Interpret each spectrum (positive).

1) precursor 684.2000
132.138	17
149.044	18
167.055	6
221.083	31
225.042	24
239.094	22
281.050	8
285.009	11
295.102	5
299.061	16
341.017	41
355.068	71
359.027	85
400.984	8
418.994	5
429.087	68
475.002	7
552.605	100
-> Likely siloxane background ion. RT 84.8 min.

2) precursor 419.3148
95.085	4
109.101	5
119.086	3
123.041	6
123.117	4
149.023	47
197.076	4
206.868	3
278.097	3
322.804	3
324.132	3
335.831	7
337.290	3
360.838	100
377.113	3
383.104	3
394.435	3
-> Ion C26H43O4+, likely [M+H]+ of C26H42O4; structure open. Some main peaks are unassigned, so the spectrum may be mixed. RT 84.8 min.

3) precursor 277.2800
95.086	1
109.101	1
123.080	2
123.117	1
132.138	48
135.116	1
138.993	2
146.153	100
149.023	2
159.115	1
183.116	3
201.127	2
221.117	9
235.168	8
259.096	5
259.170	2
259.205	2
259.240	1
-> Unknown. RT 84.9 min.

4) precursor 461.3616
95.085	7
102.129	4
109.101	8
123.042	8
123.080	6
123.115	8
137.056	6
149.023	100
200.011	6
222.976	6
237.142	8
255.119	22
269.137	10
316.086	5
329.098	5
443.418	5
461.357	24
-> Ion C29H49O4+, likely [M+H]+ of C29H48O4; structure open. This scan alone may not settle the call. RT 84.9 min.
Structure candidates for C29H48O4 [M+H]+, most likely first: 1-O-decyl 2-O-undecyl benzene-1,2-dicarboxylate, CCCCCCCCCCCOC(=O)c1ccccc1C(=O)OCCCCCCCCCC 17%; 2-henicosoxycarbonylbenzoic acid, CCCCCCCCCCCCCCCCCCCCCOC(=O)c1ccccc1C(=O)O 13%; not listed 70%
Peak assignments: 461.357 precursor; 149.023 C8H5O3+; 123.080 C8H11O+; 109.101 C8H13+; 95.085 C7H11+

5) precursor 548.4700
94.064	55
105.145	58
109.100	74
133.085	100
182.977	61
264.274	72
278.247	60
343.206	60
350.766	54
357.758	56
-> Best ion formula, uncertain: C34H62NO4+. This scan alone may not settle the call. RT 85.1 min.

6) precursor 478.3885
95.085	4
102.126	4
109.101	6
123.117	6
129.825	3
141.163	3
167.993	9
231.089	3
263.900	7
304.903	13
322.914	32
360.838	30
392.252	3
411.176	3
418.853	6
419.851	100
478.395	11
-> Best ion formula, uncertain: C29H52NO4+. This scan alone may not settle the call. Some main peaks are unassigned, so the spectrum may be mixed. RT 85.2 min.

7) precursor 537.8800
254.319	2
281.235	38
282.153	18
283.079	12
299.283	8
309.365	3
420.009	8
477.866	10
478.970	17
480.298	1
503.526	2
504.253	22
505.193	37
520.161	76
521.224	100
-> Likely inorganic or metal-containing ion. This scan alone may not settle the call. RT 85.4 min.

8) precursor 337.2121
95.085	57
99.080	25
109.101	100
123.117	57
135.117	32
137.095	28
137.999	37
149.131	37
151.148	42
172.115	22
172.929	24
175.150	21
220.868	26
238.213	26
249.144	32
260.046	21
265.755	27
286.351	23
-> Small ions: 151.148 C11H19+, 135.117 C10H15+, 123.117 C9H15+, 109.101 C8H13+, 95.085 C7H11+. RT 85.4 min.

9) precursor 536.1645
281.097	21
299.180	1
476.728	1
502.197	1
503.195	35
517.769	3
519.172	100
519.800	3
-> Likely siloxane background ion. This scan alone may not settle the call. RT 85.4 min.

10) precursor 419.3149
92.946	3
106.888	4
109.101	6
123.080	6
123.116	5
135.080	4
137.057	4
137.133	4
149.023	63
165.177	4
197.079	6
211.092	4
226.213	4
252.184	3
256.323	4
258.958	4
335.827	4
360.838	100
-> Ion C26H43O4+, likely [M+H]+ of C26H42O4; structure open. RT 85.9 min.

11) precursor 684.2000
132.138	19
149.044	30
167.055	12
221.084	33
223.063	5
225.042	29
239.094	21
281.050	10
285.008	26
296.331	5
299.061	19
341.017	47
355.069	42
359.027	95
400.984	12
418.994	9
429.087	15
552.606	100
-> Likely siloxane background ion. RT 85.9 min.

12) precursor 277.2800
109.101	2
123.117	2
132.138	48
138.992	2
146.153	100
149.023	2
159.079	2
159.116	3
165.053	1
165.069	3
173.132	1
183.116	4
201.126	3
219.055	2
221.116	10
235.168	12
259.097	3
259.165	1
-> No confident match or formula. RT 86.0 min.

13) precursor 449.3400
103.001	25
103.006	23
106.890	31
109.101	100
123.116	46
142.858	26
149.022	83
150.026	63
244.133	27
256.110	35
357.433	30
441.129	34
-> Small ions: 109.101 C8H13+, 103.001 C3H3O4+. RT 86.0 min.

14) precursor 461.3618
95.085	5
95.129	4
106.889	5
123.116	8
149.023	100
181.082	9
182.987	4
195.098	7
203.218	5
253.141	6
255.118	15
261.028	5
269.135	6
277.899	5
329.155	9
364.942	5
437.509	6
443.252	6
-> Ion C29H49O4+, likely [M+H]+ of C29H48O4; structure open. This scan alone may not settle the call. RT 86.0 min.
Structure candidates for C29H48O4 [M+H]+, most likely first: 1-O-decyl 2-O-undecyl benzene-1,2-dicarboxylate, CCCCCCCCCCCOC(=O)c1ccccc1C(=O)OCCCCCCCCCC 21%; 2-henicosoxycarbonylbenzoic acid, CCCCCCCCCCCCCCCCCCCCCOC(=O)c1ccccc1C(=O)O 10%; not listed 69%
Peak assignments: 149.023 C8H5O3+; 123.116 C9H15+; 95.085 C7H11+

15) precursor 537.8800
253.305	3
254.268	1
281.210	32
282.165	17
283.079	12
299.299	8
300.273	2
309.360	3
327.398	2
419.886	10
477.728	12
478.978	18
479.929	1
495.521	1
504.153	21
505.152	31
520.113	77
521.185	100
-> Likely inorganic or metal-containing ion. This scan alone may not settle the call. RT 86.4 min.

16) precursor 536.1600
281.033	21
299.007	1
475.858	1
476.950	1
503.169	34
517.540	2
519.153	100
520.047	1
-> Likely siloxane background ion. This scan alone may not settle the call. RT 86.6 min.

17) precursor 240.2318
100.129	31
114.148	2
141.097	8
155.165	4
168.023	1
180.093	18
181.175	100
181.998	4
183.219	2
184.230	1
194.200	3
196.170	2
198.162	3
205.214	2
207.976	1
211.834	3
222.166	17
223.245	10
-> Best ion formula, uncertain: C15H30NO+. This scan alone may not settle the call. Some main peaks are unassigned, so the spectrum may be mixed. RT 86.6 min.

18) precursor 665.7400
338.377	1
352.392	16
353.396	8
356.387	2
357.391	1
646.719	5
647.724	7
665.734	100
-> Likely inorganic or metal-containing ion. This scan alone may not settle the call. RT 86.8 min.

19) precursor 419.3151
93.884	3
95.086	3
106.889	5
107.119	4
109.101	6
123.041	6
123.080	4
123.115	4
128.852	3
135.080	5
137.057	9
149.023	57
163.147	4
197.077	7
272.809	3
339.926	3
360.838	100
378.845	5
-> Ion C26H43O4+, likely [M+H]+ of C26H42O4; structure open. RT 87.0 min.

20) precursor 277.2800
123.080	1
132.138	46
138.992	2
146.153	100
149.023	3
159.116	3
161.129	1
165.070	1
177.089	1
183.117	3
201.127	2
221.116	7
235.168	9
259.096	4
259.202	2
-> No annotation. RT 87.1 min.

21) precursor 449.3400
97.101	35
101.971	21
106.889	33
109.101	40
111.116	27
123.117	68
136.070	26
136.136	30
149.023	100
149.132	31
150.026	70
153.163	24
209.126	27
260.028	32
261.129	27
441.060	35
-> Small ions: 153.163 C11H21+, 123.117 C9H15+, 111.116 C8H15+, 109.101 C8H13+, 97.101 C7H13+. RT 87.2 min.

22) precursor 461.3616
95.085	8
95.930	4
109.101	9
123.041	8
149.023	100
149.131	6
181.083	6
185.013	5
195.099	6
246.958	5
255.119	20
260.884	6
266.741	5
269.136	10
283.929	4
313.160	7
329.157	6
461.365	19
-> [M+H]+ of C29H48O4; a weak lead is 1-O-decyl 2-O-(9-methyldecyl) benzene-1,2-dicarboxylate, CCCCCCCCCCOC(=O)c1ccccc1C(=O)OCCCCCCCCC(C)C or something close to it. Likely class: Benzene and substituted derivatives. This scan alone may not settle the call. RT 87.2 min.
Structure candidates for C29H48O4 [M+H]+, most likely first: 1-O-decyl 2-O-undecyl benzene-1,2-dicarboxylate, CCCCCCCCCCCOC(=O)c1ccccc1C(=O)OCCCCCCCCCC 22%; CCCCCCCCCCCCCCOC(=O)c1ccccc1C(=O)OC(C(C)C)C(C)C 4%; 2-O-heptan-2-yl 1-O-tetradecyl benzene-1,2-dicarboxylate, CCCCCCCCCCCCCCOC(=O)c1ccccc1C(=O)OC(C)CCCCC 3%; 1-O-decyl 2-O-(9-methyldecyl) benzene-1,2-dicarboxylate, CCCCCCCCCCOC(=O)c1ccccc1C(=O)OCCCCCCCCC(C)C 3%; not listed 68%
Peak assignments: 461.365 precursor; 149.023 C8H5O3+; 109.101 C8H13+; 95.085 C7H11+

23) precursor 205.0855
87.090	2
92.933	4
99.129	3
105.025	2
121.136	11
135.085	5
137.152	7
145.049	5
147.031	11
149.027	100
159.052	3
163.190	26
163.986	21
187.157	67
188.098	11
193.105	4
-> Best ion formula, uncertain: C12H13O3+. This scan alone may not settle the call. Some main peaks are unassigned, so the spectrum may be mixed. RT 87.3 min.

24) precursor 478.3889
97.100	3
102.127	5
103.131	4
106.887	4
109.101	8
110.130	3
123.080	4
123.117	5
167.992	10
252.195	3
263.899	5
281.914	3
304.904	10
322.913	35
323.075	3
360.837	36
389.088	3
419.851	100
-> Best ion formula, uncertain: C29H52NO4+. This scan alone may not settle the call. Some main peaks are unassigned, so the spectrum may be mixed. RT 87.4 min.

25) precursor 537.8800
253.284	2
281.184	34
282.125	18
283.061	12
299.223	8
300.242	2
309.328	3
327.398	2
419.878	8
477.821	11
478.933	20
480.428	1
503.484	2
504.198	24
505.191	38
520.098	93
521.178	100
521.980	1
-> Likely inorganic or metal-containing ion. This scan alone may not settle the call. RT 87.6 min.

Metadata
Species: Homo sapiens
MS platform: LTQ Orbitrap Velos
Study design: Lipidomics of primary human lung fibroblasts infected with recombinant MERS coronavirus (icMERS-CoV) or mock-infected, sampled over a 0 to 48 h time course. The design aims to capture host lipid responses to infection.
Treatment: icMERS-CoV infection
Time: 48 h
Material: primary lung fibroblasts
Method: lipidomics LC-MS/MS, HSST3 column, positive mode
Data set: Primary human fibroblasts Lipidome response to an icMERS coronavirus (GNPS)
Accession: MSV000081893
